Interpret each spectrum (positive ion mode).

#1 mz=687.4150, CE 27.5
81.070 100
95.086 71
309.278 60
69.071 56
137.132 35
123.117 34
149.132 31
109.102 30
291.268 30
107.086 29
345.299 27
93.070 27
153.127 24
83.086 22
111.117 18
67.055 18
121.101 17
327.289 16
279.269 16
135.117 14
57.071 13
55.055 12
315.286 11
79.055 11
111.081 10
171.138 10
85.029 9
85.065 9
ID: Likely formula C32H62O15 ([M+H]+, ion C32H63O15+).
Fragment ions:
- m/z 55.055 C4H7+
- m/z 57.071 C4H9+
- m/z 67.055 C5H7+
- m/z 69.071 C5H9+
- m/z 79.055 C6H7+
- m/z 81.070 C6H9+
- m/z 83.086 C6H11+
- m/z 85.029 C4H5O2+
- m/z 85.065 C5H9O+
- m/z 93.070 C7H9+
- m/z 95.086 C7H11+
- m/z 107.086 C8H11+
- m/z 109.102 C8H13+
- m/z 111.081 C7H11O+
- m/z 111.117 C8H15+
- m/z 121.101 C9H13+
- m/z 123.117 C9H15+
- m/z 135.117 C10H15+
- m/z 137.132 C10H17+
- m/z 149.132 C11H17+
- m/z 153.127 C10H17O+
- m/z 171.138 C10H19O2+
- m/z 279.269 C19H35O+
- m/z 291.268 C20H35O+
- m/z 309.278 C20H37O2+
- m/z 327.289 C20H39O3+
- m/z 345.299 C20H41O4+

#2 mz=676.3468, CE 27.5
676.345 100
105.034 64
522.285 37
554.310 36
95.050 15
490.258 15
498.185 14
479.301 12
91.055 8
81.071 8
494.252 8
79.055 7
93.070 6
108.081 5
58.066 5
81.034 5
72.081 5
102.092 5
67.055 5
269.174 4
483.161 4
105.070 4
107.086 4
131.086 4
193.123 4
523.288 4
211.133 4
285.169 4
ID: Candidate ion formulas, none certain: C39H50NO9+ (91% of fragment height). Low-mass fragments fit 131.086 C10H11+, 108.081 C7H10N+, 107.086 C8H11+, 105.070 C8H9+, 102.092 C5H12NO+, 95.050 C6H7O+, 93.070 C7H9+, 91.055 C7H7+, 81.071 C6H9+, 81.034 C5H5O+, 79.055 C6H7+, 72.081 C4H10N+, 67.055 C5H7+, 58.066 C3H8N+.

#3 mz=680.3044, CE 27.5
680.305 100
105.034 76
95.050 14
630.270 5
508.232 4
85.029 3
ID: Candidate ion formulas, none certain: C30H51NO14P+ (100% of fragment height). Low-mass fragments fit 95.050 C6H7O+.

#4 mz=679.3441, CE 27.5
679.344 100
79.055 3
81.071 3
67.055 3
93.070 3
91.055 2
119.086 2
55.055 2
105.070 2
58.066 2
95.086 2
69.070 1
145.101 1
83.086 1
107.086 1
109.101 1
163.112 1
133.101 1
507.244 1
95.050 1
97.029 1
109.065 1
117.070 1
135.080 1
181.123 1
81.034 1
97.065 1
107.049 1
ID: Low-mass fragments fit 163.112 C11H15O+, 145.101 C11H13+, 133.101 C10H13+, 119.086 C9H11+, 117.070 C9H9+, 109.101 C8H13+, 109.065 C7H9O+, 107.086 C8H11+, 107.049 C7H7O+, 105.070 C8H9+, 97.065 C6H9O+, 97.029 C5H5O2+, 95.086 C7H11+, 95.050 C6H7O+, 93.070 C7H9+, 91.055 C7H7+, 83.086 C6H11+, 81.071 C6H9+, 81.034 C5H5O+, 79.055 C6H7+, 69.070 C5H9+, 67.055 C5H7+.

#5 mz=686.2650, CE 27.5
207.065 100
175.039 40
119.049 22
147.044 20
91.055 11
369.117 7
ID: Best ion formula, uncertain: C31H44NO16+.
Fragment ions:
- m/z 91.055 C7H7+
- m/z 119.049 C8H7O+
- m/z 147.044 C9H7O2+
- m/z 175.039 C10H7O3+
- m/z 207.065 C11H11O4+
- m/z 369.117 C17H21O9+

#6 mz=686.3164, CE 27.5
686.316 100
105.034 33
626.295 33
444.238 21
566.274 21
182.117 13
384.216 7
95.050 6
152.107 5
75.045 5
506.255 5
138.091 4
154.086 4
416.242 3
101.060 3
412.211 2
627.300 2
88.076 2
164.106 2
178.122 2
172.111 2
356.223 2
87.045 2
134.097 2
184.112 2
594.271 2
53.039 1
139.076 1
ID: Best ion formula, uncertain: C36H48NO12+.
Fragment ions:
- m/z 53.039 C4H5+
- m/z 75.045 C3H7O2+
- m/z 87.045 C4H7O2+
- m/z 88.076 C4H10NO+
- m/z 95.050 C6H7O+
- m/z 101.060 C5H9O2+
- m/z 105.034 C7H5O+
- m/z 134.097 C9H12N+
- m/z 138.091 C8H12NO+
- m/z 139.076 C8H11O2+
- m/z 152.107 C9H14NO+
- m/z 154.086 C8H12NO2+
- m/z 164.106 C10H14NO+
- m/z 172.111 C12H14N+
- m/z 178.122 C11H16NO+
- m/z 182.117 C10H16NO2+
- m/z 184.112 C13H14N+
- m/z 356.223 C22H30NO3+
- m/z 384.216 C23H30NO4+
- m/z 412.211 C24H30NO5+
- m/z 416.242 C24H34NO5+
- m/z 444.238 C25H34NO6+
- m/z 506.255 C30H36NO6+
- m/z 566.274 C32H40NO8+
- m/z 594.271 C33H40NO9+
- m/z 626.295 C34H44NO10+
- m/z 686.316 precursor

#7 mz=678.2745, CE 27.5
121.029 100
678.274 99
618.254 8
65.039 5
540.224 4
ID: Candidate ion formulas, none certain: C33H44NO14+ (97% of fragment height). If C33H44NO14+: fragment formulas: 618.254 C31H40NO12+, 540.224 C29H34NO9+, 121.029 C7H5O2+, 65.039 C5H5+.

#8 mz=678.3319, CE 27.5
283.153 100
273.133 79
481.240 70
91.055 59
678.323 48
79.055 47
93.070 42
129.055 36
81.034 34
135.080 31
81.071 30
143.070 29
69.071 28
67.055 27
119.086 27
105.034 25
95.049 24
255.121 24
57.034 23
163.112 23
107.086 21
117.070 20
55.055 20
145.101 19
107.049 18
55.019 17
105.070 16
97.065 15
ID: Best ion formula, uncertain: C31H52NO15+.
Fragment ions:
- m/z 55.019 C3H3O+
- m/z 55.055 C4H7+
- m/z 57.034 C3H5O+
- m/z 67.055 C5H7+
- m/z 69.071 C5H9+
- m/z 79.055 C6H7+
- m/z 81.034 C5H5O+
- m/z 81.071 C6H9+
- m/z 91.055 C7H7+
- m/z 93.070 C7H9+
- m/z 95.049 C6H7O+
- m/z 97.065 C6H9O+
- m/z 105.034 C7H5O+
- m/z 105.070 C8H9+
- m/z 107.049 C7H7O+
- m/z 107.086 C8H11+
- m/z 117.070 C9H9+
- m/z 119.086 C9H11+
- m/z 129.055 C6H9O3+
- m/z 135.080 C9H11O+
- m/z 143.070 C7H11O3+
- m/z 145.101 C11H13+
- m/z 163.112 C11H15O+
- m/z 273.133 C13H21O6+
- m/z 283.153 C15H23O5+

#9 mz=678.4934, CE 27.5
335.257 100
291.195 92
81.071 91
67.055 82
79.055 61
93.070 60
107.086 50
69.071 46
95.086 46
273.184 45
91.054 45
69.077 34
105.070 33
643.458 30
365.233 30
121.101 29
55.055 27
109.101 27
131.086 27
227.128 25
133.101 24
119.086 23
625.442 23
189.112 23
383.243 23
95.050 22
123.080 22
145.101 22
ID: Candidate ion formulas, none certain: C39H68NO8+ (96% of fragment height). If right, neutral C39H67NO8, [M+H]+. If C39H68NO8+: fragments: 643.458 C39H63O7+, 383.243 C21H35O6+, 365.233 C21H33O5+, 335.257 C21H35O3+, 291.195 C18H27O3+, 273.184 C18H25O2+, 227.128 C12H19O4+, 189.112 C9H17O4+, 145.101 C11H13+, 133.101 C10H13+, 131.086 C10H11+, 123.080 C8H11O+, 121.101 C9H13+, 119.086 C9H11+, 109.101 C8H13+, 107.086 C8H11+, 105.070 C8H9+, 95.086 C7H11+, 95.050 C6H7O+, 93.070 C7H9+, 91.054 C7H7+, 81.071 C6H9+, 79.055 C6H7+, 69.071 C5H9+, 67.055 C5H7+, 55.055 C4H7+. Precursor loses H2O + NH3 to 643.458.

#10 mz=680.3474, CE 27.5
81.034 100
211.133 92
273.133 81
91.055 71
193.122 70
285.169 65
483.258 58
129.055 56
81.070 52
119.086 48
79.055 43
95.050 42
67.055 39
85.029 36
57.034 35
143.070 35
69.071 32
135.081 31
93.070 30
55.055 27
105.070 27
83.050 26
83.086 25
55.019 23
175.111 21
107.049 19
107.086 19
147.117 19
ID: Candidate ion formulas, none certain: C31H54NO15+ (92% of fragment height). If right, neutral C31H50O15, [M+NH4]+. If C31H54NO15+: main product ions: 483.258 C25H39O9+, 285.169 C15H25O5+, 273.133 C13H21O6+, 211.133 C12H19O3+, 193.122 C12H17O2+, 175.111 C12H15O+, 147.117 C11H15+, 143.070 C7H11O3+, 135.081 C9H11O+, 129.055 C6H9O3+, 119.086 C9H11+, 107.086 C8H11+, 107.049 C7H7O+, 105.070 C8H9+, 95.050 C6H7O+, 93.070 C7H9+, 91.055 C7H7+, 85.029 C4H5O2+, 83.086 C6H11+, 83.050 C5H7O+, 81.070 C6H9+, 81.034 C5H5O+, 79.055 C6H7+, 69.071 C5H9+, 67.055 C5H7+, 57.034 C3H5O+, 55.055 C4H7+, 55.019 C3H3O+.

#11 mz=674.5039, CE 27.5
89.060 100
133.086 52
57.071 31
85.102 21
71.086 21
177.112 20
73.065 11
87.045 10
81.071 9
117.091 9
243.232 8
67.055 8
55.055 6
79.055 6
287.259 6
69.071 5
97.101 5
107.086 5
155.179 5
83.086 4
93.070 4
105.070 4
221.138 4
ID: Tentatively CCCCCCCCCCCOCCOCCOCCOCCOCCOCCOCCOCCOCCOCCOCCO or a related isomer (C33H68O12, [M+NH4]+). Class: Organooxygen compounds.
Fragment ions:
- m/z 55.055 C4H7+
- m/z 57.071 C4H9+
- m/z 67.055 C5H7+
- m/z 69.071 C5H9+
- m/z 71.086 C5H11+
- m/z 73.065 C4H9O+
- m/z 79.055 C6H7+
- m/z 81.071 C6H9+
- m/z 83.086 C6H11+
- m/z 85.102 C6H13+
- m/z 87.045 C4H7O2+
- m/z 89.060 C4H9O2+
- m/z 93.070 C7H9+
- m/z 97.101 C7H13+
- m/z 105.070 C8H9+
- m/z 107.086 C8H11+
- m/z 117.091 C6H13O2+
- m/z 133.086 C6H13O3+
- m/z 155.179 C11H23+
- m/z 177.112 C8H17O4+
- m/z 221.138 C10H21O5+
- m/z 243.232 C15H31O2+
- m/z 287.259 C17H35O3+
Ranked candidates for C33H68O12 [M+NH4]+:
- CCCCCCCCCCCOCCOCCOCCOCCOCCOCCOCCOCCOCCOCCOCCO (0.63)
- something else (0.37)

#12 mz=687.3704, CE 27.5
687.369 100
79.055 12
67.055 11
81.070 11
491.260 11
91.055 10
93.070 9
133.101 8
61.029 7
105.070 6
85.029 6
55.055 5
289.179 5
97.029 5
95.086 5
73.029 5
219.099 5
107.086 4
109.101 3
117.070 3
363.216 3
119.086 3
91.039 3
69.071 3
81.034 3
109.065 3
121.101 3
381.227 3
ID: Likely formula C36H56O11 ([M+Na]+, ion C36H56NaO11+).
Fragment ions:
- m/z 55.055 C4H7+
- m/z 61.029 C2H5O2+
- m/z 67.055 C5H7+
- m/z 69.071 C5H9+
- m/z 73.029 C3H5O2+
- m/z 79.055 C6H7+
- m/z 81.034 C5H5O+
- m/z 81.070 C6H9+
- m/z 85.029 C4H5O2+
- m/z 91.039 C3H7O3+
- m/z 91.055 C7H7+
- m/z 93.070 C7H9+
- m/z 95.086 C7H11+
- m/z 97.029 C5H5O2+
- m/z 105.070 C8H9+
- m/z 107.086 C8H11+
- m/z 109.065 C7H9O+
- m/z 109.101 C8H13+
- m/z 117.070 C9H9+
- m/z 119.086 C9H11+
- m/z 121.101 C9H13+
- m/z 133.101 C10H13+
- m/z 219.099 C11H16NaO3+
- m/z 687.369 precursor

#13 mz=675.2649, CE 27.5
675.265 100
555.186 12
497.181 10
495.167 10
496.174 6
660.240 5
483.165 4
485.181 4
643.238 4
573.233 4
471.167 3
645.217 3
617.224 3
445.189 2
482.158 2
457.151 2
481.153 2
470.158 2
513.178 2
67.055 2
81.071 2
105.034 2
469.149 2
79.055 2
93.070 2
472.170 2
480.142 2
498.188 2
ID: Candidate ion formulas, none certain: C34H43O14+ (92% of fragment height). If right, neutral C34H42O14, [M+H]+. If C34H43O14+: main product ions: 645.217 C32H37O14+, 643.238 C33H39O13+, 617.224 C31H37O13+, 573.233 C30H37O11+, 555.186 C29H31O11+, 513.178 C27H29O10+, 497.181 C27H29O9+, 495.167 C27H27O9+, 485.181 C26H29O9+, 483.165 C26H27O9+, 471.167 C25H27O9+, 469.149 C25H25O9+, 457.151 C24H25O9+, 105.034 C7H5O+, 93.070 C7H9+, 81.071 C6H9+, 79.055 C6H7+, 67.055 C5H7+. Precursor loses CH4O to 643.238.

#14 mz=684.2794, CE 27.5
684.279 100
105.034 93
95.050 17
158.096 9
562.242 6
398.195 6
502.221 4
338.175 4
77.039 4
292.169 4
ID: Best ion formula, uncertain: C39H42NO10+.
Fragment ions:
- m/z 77.039 C6H5+
- m/z 95.050 C6H7O+
- m/z 105.034 C7H5O+
- m/z 158.096 C11H12N+
- m/z 292.169 C20H22NO+
- m/z 338.175 C21H24NO3+
- m/z 398.195 C23H28NO5+
- m/z 502.221 C30H32NO6+
- m/z 562.242 C32H36NO8+
- m/z 684.279 precursor

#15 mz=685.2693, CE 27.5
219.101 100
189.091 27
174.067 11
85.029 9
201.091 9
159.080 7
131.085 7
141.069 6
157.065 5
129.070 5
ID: Tentatively COc1cc(C2c3cc(O)c(OC)cc3CC(CO)C2COC2OC(CO)C(O)C(O)C2OC2OC(CO)C(O)C(O)C2O)ccc1O or a related isomer (C32H44O16, [M+H]+). Class: Lignan glycosides.
Fragment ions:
- m/z 85.029 C4H5O2+
- m/z 129.070 C10H9+
- m/z 131.085 C10H11+
- m/z 141.069 C11H9+
- m/z 157.065 C11H9O+
- m/z 159.080 C11H11O+
- m/z 174.067 C11H10O2+•
- m/z 189.091 C12H13O2+
- m/z 201.091 C13H13O2+
- m/z 219.101 C13H15O3+
Ranked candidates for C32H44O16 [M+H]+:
- COc1cc(C2c3cc(O)c(OC)cc3CC(CO)C2COC2OC(CO)C(O)C(O)C2OC2OC(CO)C(O)C(O)C2O)ccc1O (0.15)
- something else (0.85)

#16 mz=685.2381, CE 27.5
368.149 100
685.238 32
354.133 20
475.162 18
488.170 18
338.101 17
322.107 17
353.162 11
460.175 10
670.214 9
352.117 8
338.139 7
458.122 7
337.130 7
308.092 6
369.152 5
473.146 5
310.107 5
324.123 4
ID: Candidate ion formulas, none certain: C37H37N2O11+ (100% of fragment height).

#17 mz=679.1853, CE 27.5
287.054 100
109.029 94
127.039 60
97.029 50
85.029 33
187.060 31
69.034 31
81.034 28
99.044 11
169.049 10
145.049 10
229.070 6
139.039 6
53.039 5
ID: Tentatively CC(=O)OCC1OC(Oc2c(-c3ccc(O)cc3)oc3cc(OC4OC(C)C(O)C(O)C4O)cc(O)c3c2=O)C(O)C(O)C1OC(C)=O or a related isomer (C31H34O17, [M+H]+). Class: Flavonoids.
Fragment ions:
- m/z 53.039 C4H5+
- m/z 69.034 C4H5O+
- m/z 81.034 C5H5O+
- m/z 85.029 C4H5O2+
- m/z 97.029 C5H5O2+
- m/z 99.044 C5H7O2+
- m/z 109.029 C6H5O2+
- m/z 127.039 C6H7O3+
- m/z 139.039 C7H7O3+
- m/z 145.049 C6H9O4+
- m/z 169.049 C8H9O4+
- m/z 187.060 C8H11O5+
- m/z 229.070 C10H13O6+
- m/z 287.054 C15H11O6+

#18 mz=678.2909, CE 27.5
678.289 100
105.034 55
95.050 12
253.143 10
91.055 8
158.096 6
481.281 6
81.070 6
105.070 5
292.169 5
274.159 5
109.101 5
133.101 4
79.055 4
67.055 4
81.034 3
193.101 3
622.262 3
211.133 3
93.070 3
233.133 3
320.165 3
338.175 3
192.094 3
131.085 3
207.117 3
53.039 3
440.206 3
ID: Likely formula C37H43NO11 ([M+H]+, ion C37H44NO11+). Class: Prenol lipids.
Fragment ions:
- m/z 53.039 C4H5+
- m/z 67.055 C5H7+
- m/z 79.055 C6H7+
- m/z 81.034 C5H5O+
- m/z 81.070 C6H9+
- m/z 91.055 C7H7+
- m/z 93.070 C7H9+
- m/z 95.050 C6H7O+
- m/z 105.034 C7H5O+
- m/z 105.070 C8H9+
- m/z 109.101 C8H13+
- m/z 131.085 C10H11+
- m/z 133.101 C10H13+
- m/z 158.096 C11H12N+
- m/z 193.101 C15H13+
- m/z 207.117 C16H15+
- m/z 211.133 C12H19O3+
- m/z 233.133 C18H17+
- m/z 253.143 C14H21O4+
- m/z 274.159 C20H20N+
- m/z 292.169 C20H22NO+
- m/z 320.165 C21H22NO2+
- m/z 338.175 C21H24NO3+
- m/z 440.206 C25H30NO6+
- m/z 678.289 precursor
Ranked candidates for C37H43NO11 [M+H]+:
- C=C1CC23C(OC(=O)CC)C4C5C(C)(C=O)CC(OC(=O)c6ccccc6)C(OC(C)=O)C56C(C2C(OC(C)=O)C1C(OC(C)=O)C36)N4C (in silico) (0.11)
- something else (0.89)

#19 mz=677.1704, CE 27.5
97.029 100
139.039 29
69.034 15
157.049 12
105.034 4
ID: Candidate ion formulas, none certain: C31H33O17+ (96% of fragment height). If right, neutral C31H32O17, [M+H]+. If C31H33O17+: fragments: 157.049 C7H9O4+, 139.039 C7H7O3+, 105.034 C7H5O+, 97.029 C5H5O2+, 69.034 C4H5O+.

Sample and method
Organism listed for the study: Aconitum carmichaelii
Mass spectrometer: Q Exactive
Data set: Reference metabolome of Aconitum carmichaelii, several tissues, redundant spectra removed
